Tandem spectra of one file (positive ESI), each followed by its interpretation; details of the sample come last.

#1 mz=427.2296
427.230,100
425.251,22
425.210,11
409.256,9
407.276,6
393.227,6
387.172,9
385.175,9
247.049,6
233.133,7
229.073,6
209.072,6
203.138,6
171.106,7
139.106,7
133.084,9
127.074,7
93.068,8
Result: Best ion formula, uncertain: C20H36NaO8+. A better scan would help confirm this. Elutes at 243 s.

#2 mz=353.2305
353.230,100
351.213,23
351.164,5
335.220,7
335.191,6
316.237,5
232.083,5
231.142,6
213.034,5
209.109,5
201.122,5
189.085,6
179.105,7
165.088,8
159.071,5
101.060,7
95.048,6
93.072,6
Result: Best ion formula, uncertain: C20H33O5+. A better scan would help confirm this. Elutes at 243 s.

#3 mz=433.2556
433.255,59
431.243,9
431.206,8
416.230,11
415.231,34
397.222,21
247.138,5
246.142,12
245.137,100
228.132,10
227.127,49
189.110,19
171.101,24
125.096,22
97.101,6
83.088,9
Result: Low-mass fragments fit 171.101 C9H15O3+, 125.096 C8H13O+, 97.101 C7H13+. Elutes at 247 s.

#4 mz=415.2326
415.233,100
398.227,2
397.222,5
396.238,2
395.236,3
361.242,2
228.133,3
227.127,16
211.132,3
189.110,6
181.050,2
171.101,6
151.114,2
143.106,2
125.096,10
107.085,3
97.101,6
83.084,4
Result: Best ion formula, uncertain: C21H35O8+. Another ion of the same compound would help confirm this. Elutes at 248 s.
Peaks: 97.101 C7H13+ | 107.085 C8H11+ | 125.096 C8H13O+ | 143.106 C8H15O2+ | 171.101 C9H15O3+ | 181.050 C9H9O4+ | 211.132 C12H19O3+ | 227.127 C12H19O4+ (C9H16O4 lost) | 397.222 C21H33O7+ (H2O lost) | 415.233 precursor

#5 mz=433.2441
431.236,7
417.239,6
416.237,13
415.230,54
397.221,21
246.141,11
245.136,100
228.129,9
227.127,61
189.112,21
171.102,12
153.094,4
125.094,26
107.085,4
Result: Best ion formula, uncertain: C21H37O9+. A better scan would help confirm this. Elutes at 249 s.

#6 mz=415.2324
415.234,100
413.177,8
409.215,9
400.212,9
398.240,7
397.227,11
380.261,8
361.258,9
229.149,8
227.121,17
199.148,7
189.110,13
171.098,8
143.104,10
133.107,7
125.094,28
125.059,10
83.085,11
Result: Best ion formula, uncertain: C21H35O8+. Elutes at 249 s.

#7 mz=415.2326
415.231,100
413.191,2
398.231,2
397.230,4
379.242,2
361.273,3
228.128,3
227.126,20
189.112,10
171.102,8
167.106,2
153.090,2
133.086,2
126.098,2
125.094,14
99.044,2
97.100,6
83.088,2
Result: Best ion formula, uncertain: C21H35O8+. Another ion of the same compound would help confirm this. Elutes at 251 s.

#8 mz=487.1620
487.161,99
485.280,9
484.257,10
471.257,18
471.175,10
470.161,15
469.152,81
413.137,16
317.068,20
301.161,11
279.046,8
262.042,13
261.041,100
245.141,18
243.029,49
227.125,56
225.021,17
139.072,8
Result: Ranked ion formulas (unconfirmed): C21H28N4NaO6S+ (score 0.16, explains 80%). Elutes at 251 s.

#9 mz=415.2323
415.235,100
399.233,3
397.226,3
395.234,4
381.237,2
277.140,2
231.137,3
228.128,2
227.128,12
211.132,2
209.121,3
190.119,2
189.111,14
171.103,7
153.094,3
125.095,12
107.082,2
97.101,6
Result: Low-mass fragments fit 97.101 C7H13+. Elutes at 252 s.

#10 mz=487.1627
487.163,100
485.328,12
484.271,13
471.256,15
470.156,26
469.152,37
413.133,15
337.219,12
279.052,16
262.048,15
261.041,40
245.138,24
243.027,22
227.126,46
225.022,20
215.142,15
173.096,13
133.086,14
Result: Neutral losses: H2O to 469.152. Low-mass fragments fit 133.086 C6H13O3+. Possible markers: 133.086 (polyethylene glycol unit). Elutes at 252 s.

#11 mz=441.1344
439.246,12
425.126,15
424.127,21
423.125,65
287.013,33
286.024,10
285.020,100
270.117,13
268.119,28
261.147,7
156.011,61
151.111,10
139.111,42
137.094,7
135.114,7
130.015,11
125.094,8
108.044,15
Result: Best ion formula, uncertain: C19H26ClN4O4S+. Elutes at 252 s.
Peaks: 108.044 C6H6NO+ | 139.111 C9H15O+ | 151.111 C10H15O+ | 156.011 C6H6NO2S+ | 285.020 C10H10ClN4O2S+ (C9H16O2 lost) | 287.013 C12H12ClO4S+ (C7H14N4 lost) | 423.125 C19H24ClN4O3S+ (H2O lost)

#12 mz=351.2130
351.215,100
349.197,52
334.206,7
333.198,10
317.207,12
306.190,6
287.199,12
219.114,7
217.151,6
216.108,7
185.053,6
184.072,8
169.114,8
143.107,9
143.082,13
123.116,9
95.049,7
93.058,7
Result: Best ion formula, uncertain: C18H32NaO5+. A better scan would help confirm this. Elutes at 257 s.

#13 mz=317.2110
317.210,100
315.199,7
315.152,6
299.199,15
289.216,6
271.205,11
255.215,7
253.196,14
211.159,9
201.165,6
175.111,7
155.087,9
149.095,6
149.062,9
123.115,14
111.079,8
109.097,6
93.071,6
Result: C20H29O3+; most likely C20H28O3 as [M+H]+. No structure assigned. Elutes at 259 s.

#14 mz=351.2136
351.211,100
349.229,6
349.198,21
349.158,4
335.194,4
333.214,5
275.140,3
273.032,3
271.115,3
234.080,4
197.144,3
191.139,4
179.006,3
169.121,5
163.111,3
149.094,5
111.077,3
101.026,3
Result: Unknown. Elutes at 259 s.

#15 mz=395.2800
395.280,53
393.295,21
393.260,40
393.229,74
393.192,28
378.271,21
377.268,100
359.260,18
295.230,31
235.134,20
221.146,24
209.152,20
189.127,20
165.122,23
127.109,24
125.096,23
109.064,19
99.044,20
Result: Best ion formula, uncertain: C23H39O5+. Elutes at 262 s.

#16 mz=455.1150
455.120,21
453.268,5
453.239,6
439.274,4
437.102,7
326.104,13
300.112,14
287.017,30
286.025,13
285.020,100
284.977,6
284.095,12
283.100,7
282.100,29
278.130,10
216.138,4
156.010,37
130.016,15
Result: C19H24ClN4O5S+; most likely C19H23ClN4O5S as [M+H]+. No structure assigned. Elutes at 264 s.
Peaks: 130.016 C4H5ClN3+ | 156.010 C4H4N4OS+• | 216.138 C14H18NO+ | 278.130 C16H21ClNO+ (C3H3N3O4S lost) | 282.100 C13H17ClN3O2+ (C6H7NO3S lost) | 285.020 C10H10ClN4O2S+ (C9H14O3 lost) | 287.017 C9H8ClN4O5+ (C10H16S lost) | 437.102 C19H22ClN4O4S+ (H2O lost)
Structure candidates for C19H23ClN4O5S [M+H]+, most likely first: O=C(O)CCCCCCCC(=O)Nc1ccc(S(=O)(=O)Nc2ccc(Cl)nn2)cc1 (in silico) 0.18 | something else 0.82

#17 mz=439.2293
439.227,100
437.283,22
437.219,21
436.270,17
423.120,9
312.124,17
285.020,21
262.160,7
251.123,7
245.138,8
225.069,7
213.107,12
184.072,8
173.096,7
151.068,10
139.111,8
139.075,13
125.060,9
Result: Low-mass fragments fit 125.060 C7H9O2+. Elutes at 265 s.

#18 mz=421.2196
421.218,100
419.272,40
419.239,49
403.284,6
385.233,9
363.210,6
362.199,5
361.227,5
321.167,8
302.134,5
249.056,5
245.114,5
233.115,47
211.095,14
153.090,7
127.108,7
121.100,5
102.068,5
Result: Best ion formula, uncertain: C21H34NaO7+. Elutes at 265 s.

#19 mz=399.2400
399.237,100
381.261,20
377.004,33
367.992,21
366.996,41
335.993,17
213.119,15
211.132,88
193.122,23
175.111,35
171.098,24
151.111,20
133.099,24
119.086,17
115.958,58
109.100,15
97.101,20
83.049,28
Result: Low-mass fragments fit 109.100 C8H13+, 97.101 C7H13+. Elutes at 266 s.

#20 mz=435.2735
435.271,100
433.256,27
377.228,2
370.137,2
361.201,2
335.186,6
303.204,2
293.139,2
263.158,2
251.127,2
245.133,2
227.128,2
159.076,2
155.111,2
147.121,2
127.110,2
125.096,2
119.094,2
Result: Best ion formula, uncertain: C25H39O6+. Elutes at 267 s.

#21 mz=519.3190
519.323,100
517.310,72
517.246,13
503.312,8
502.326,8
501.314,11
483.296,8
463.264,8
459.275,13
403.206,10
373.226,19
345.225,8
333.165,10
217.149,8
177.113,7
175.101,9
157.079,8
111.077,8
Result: Neutral losses: 2 H2O to 483.296. Elutes at 269 s.

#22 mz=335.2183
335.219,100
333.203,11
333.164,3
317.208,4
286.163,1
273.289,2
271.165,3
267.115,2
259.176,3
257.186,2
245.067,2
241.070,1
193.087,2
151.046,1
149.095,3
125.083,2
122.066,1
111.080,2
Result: Best ion formula, uncertain: C18H32NaO4+. A better scan would help confirm this. Elutes at 270 s.

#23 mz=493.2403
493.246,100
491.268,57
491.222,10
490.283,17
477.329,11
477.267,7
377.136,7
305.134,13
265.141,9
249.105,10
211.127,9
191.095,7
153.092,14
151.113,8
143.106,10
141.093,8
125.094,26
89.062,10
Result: Low-mass fragments fit 143.106 C8H15O2+. Elutes at 271 s.

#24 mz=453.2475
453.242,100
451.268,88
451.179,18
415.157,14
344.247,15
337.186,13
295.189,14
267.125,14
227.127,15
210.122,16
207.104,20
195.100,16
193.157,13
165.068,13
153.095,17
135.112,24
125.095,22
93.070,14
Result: Low-mass fragments fit 135.112 C5H15N2O2+, 93.070 C7H9+. Elutes at 271 s.

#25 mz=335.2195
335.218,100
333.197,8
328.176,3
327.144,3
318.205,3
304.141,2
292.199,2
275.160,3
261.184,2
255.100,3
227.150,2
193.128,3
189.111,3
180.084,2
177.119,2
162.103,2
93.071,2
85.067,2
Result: Best ion formula, uncertain: C18H32NaO4+. A better scan would help confirm this. Elutes at 272 s.
